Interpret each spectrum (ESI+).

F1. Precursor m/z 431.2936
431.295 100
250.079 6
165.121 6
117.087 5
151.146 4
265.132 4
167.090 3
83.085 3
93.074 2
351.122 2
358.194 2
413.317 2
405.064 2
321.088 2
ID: Best ion formula, uncertain: C21H44NaO7+. This ion alone may not settle the call. Eluted at 2.3 min.

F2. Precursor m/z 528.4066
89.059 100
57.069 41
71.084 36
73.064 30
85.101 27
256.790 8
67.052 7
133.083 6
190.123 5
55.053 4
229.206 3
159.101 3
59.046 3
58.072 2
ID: Tentatively CCCCCCCCCCOCCOCCOCCOCCOCCOCCOCCOCCO or a related isomer (C26H54O9, [M+NH4]+). Eluted at 2.3 min.
Candidates for C26H54O9 [M+NH4]+, with the chance of each: CCCCCCCCCCOCCOCCOCCOCCOCCOCCOCCOCCO, p=0.68; none of these, p=0.32
Annotated peaks: 190.123 = C12H16NO+; 89.059 = C4H9O2+; 85.101 = C6H13+; 73.064 = C4H9O+; 71.084 = C5H11+; 57.069 = C4H9+

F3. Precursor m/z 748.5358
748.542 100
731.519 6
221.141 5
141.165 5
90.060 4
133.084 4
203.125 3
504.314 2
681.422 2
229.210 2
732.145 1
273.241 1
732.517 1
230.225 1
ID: The ion is C36H78NO14+. A better scan would help confirm this. Eluted at 2.3 min.
Annotated peaks: 748.542 = C36H78NO14+ (precursor); 731.519 = C36H75O14+ (NH3 lost); 273.241 = C16H33O3+; 141.165 = C10H21+; 133.084 = C6H13O3+

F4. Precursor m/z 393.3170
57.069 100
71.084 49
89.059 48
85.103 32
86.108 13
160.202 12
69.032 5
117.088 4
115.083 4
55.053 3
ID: Tentatively 2-[2-[2-[2-(2-undecoxyethoxy)ethoxy]ethoxy]ethoxy]ethanol, CCCCCCCCCCCOCCOCCOCCOCCOCCO or a related isomer (C21H44O6, [M+H]+). Eluted at 2.5 min.
Candidates for C21H44O6 [M+H]+, with the chance of each: 2-[2-[2-[2-(2-undecoxyethoxy)ethoxy]ethoxy]ethoxy]ethanol, CCCCCCCCCCCOCCOCCOCCOCCOCCO, p=0.65; none of these, p=0.35
Annotated peaks: 71.084 = C5H11+; 69.032 = C4H5O+; 57.069 = C4H9+

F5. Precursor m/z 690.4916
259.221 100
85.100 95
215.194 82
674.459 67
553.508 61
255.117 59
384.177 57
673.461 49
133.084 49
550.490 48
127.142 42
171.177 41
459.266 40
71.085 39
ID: The ion is C33H72NO13+. A better scan would help confirm this. Eluted at 2.2 min.

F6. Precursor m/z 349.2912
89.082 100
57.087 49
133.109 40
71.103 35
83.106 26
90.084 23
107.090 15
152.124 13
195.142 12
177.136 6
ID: The ion is C19H41O5+. A better scan would help confirm this. Some main peaks are unassigned, so the spectrum may be mixed. Eluted at 2.5 min.

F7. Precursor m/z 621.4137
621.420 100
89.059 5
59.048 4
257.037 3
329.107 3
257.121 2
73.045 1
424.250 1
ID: Ion C30H62NaO11+, likely [M+Na]+ of C30H62O11; structure open. This ion alone may not settle the call. Eluted at 2.3 min.
Annotated peaks: 621.420 = C30H62NaO11+ (precursor); 257.121 = C9H21O8+; 89.059 = C4H9O2+; 59.048 = C3H7O+

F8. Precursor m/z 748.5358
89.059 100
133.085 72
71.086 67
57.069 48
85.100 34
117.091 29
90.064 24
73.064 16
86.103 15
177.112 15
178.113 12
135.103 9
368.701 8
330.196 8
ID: Tentatively CCCCCCCCCCOCCOCCOCCOCCOCCOCCOCCOCCOCCOCCOCCOCCOCCO or a related isomer (C36H74O14, [M+NH4]+). Class: Organooxygen compounds. Eluted at 2.3 min.
Candidates for C36H74O14 [M+NH4]+, with the chance of each: CCCCCCCCCCOCCOCCOCCOCCOCCOCCOCCOCCOCCOCCOCCOCCOCCO, p=0.58; none of these, p=0.42
Annotated peaks: 177.112 = C8H17O4+; 135.103 = C6H15O3+; 133.085 = C6H13O3+; 117.091 = C6H13O2+; 89.059 = C4H9O2+; 85.100 = C6H13+; 73.064 = C4H9O+; 71.086 = C5H11+; 57.069 = C4H9+

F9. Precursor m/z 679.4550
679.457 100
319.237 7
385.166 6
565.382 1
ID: Best ion formula, uncertain: C33H68NaO12+. This ion alone may not settle the call. Eluted at 2.4 min.
Annotated peaks: 679.457 = C33H68NaO12+ (precursor); 385.166 = C15H29O11+

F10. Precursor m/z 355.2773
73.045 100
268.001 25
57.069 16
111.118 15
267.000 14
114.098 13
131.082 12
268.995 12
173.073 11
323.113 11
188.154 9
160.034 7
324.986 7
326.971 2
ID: Likely siloxane background ion. A better scan would help confirm this. Eluted at 2.7 min.

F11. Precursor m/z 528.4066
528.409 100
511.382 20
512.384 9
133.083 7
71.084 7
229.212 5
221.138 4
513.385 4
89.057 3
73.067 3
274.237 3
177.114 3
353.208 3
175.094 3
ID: Best ion formula, uncertain: C26H58NO9+. A better scan would help confirm this. Eluted at 2.3 min.

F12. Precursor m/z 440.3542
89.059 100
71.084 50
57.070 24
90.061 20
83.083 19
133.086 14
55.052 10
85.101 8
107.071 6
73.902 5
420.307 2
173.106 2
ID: Tentatively CCCCCCCCCCOCCOCCOCCOCCOCCOCCO or a related isomer (C22H46O7, [M+NH4]+). Class: Organooxygen compounds. Eluted at 2.4 min.
Candidates for C22H46O7 [M+NH4]+, with the chance of each: CCCCCCCCCCOCCOCCOCCOCCOCCOCCO, p=0.52; CC(C)CCCCCCCOCCOCCOCCOCCOCCOCCO, p=0.05; none of these, p=0.43
Annotated peaks: 133.086 = C6H13O3+; 107.071 = C4H11O3+; 89.059 = C4H9O2+; 85.101 = C6H13+; 57.070 = C4H9+

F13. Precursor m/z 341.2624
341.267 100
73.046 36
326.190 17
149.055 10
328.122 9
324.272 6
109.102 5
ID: Best ion formula, uncertain: C18H38NaO4+. This ion alone may not settle the call. Eluted at 2.7 min.

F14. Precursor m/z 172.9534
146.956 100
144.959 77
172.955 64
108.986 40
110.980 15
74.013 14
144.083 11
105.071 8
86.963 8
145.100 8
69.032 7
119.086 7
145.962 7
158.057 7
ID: Likely inorganic or metal-containing ion. Eluted at 2.2 min.

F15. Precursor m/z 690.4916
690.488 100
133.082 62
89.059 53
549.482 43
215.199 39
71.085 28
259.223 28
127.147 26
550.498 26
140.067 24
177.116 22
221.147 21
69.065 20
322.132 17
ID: Small ions: 127.147 C9H19+, 89.059 C4H9O2+, 71.085 C5H11+. No confident formula. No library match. Eluted at 2.2 min.

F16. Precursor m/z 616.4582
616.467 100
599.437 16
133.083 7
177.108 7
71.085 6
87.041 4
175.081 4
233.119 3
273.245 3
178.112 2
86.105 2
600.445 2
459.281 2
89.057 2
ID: The ion is C30H66NO11+. A better scan would help confirm this. Eluted at 2.3 min.

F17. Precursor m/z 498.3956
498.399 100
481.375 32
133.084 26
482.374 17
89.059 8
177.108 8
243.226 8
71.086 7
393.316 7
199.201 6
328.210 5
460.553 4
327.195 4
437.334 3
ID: Ion C25H56NO8+, likely [M+NH4]+ of C25H52O8; structure open. Class: Organooxygen compounds. A better scan would help confirm this. Eluted at 2.5 min.
Candidates for C25H52O8 [M+NH4]+, with the chance of each: CCCCCCCCCCCOCCOCCOCCOCCOCCOCCOCCO, p=0.42; none of these, p=0.58
Annotated peaks: 498.399 = C25H56NO8+ (precursor); 481.375 = C25H53O8+ (NH3 lost); 133.084 = C6H13O3+; 89.059 = C4H9O2+; 71.086 = C5H11+

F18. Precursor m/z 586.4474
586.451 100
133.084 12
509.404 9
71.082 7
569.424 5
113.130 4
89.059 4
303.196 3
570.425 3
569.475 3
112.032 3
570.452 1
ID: The ion is C29H64NO10+. Class: Organooxygen compounds. A better scan would help confirm this. Eluted at 2.5 min.
Annotated peaks: 586.451 = C29H64NO10+ (precursor); 570.425 = C28H60NO10+ (CH4 lost); 569.424 = C29H61O10+ (NH3 lost); 509.404 = C27H57O8+ (C2H7NO2 lost); 303.196 = C19H27O3+; 133.084 = C6H13O3+; 89.059 = C4H9O2+

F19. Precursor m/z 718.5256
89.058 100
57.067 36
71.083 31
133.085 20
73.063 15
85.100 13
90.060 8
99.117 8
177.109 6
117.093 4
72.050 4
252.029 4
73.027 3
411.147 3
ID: Best ion formula, uncertain: C35H76NO13+. A better scan would help confirm this. Eluted at 2.4 min.
Candidates for C35H72O13 [M+NH4]+, with the chance of each: CCCCCCCCCCCOCCOCCOCCOCCOCCOCCOCCOCCOCCOCCOCCOCCO, p=0.14; none of these, p=0.86
Annotated peaks: 133.085 = C6H13O3+; 99.117 = C7H15+; 89.058 = C4H9O2+; 85.100 = C6H13+

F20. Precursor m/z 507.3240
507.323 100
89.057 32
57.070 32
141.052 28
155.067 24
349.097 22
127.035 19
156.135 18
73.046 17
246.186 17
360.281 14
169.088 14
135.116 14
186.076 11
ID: Best ion formula, uncertain: C27H48NaO7+. This ion alone may not settle the call. Eluted at 2.6 min.

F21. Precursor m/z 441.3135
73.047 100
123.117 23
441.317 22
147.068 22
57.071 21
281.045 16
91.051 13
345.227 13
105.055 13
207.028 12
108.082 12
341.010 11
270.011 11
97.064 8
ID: Likely siloxane background ion. A better scan would help confirm this. Eluted at 2.7 min.

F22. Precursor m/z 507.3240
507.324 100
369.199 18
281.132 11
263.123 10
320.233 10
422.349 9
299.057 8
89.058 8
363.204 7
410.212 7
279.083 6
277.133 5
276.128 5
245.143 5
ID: Best ion formula, uncertain: C27H48NaO7+. This ion alone may not settle the call. Eluted at 2.6 min.

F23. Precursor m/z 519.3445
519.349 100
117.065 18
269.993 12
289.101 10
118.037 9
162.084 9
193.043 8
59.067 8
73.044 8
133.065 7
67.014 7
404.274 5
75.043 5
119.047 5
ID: The ion is C25H52NaO9+. This ion alone may not settle the call. Eluted at 2.2 min.

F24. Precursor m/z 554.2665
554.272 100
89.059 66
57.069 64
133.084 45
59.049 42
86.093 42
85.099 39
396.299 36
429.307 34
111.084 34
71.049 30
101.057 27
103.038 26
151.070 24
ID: Best ion formula, uncertain: C31H40NO8+. The call may need more than this one scan. Eluted at 2.2 min.

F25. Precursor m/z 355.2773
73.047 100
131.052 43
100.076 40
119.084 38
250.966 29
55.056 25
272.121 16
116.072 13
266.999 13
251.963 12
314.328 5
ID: Likely siloxane background ion. A better scan would help confirm this. Eluted at 2.7 min.

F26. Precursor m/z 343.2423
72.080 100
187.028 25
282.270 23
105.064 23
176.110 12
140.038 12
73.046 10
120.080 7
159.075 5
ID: Best ion formula, uncertain: C17H36NaO5+. This ion alone may not settle the call. Some main peaks are unassigned, so the spectrum may be mixed. Eluted at 2.3 min.

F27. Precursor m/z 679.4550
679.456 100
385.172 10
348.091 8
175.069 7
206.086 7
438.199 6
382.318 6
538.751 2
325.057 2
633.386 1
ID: Best ion formula, uncertain: C33H68NaO12+. This ion alone may not settle the call. Eluted at 2.4 min.

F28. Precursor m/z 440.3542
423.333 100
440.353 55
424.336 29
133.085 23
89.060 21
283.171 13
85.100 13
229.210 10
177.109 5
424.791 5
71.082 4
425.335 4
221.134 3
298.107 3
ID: Ion C22H50NO7+, likely [M+NH4]+ of C22H46O7; structure open. A better scan would help confirm this. Eluted at 2.4 min.
Candidates for C22H46O7 [M+NH4]+, with the chance of each: CCCCCCCCCCOCCOCCOCCOCCOCCOCCO, p=0.41; CC(C)CCCCCCCOCCOCCOCCOCCOCCOCCO, p=0.05; none of these, p=0.54
Annotated peaks: 440.353 = C22H50NO7+ (precursor); 423.333 = C22H47O7+ (NH3 lost); 133.085 = C6H13O3+; 89.060 = C4H9O2+; 85.100 = C6H13+

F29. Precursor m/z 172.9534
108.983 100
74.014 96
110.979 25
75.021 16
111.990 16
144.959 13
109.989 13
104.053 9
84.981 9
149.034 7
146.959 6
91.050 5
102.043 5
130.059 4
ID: Likely inorganic or metal-containing ion. A better scan would help confirm this. Eluted at 2.2 min.

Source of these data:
Organism or sample type: Antarctic bacteria
Instrument: Agilent QTOF
Treatment: untreated control
Medium: R2YE
Dataset: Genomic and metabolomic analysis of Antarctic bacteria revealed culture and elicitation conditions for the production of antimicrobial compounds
Tags: Metabolome, Antarctic, Bacteria
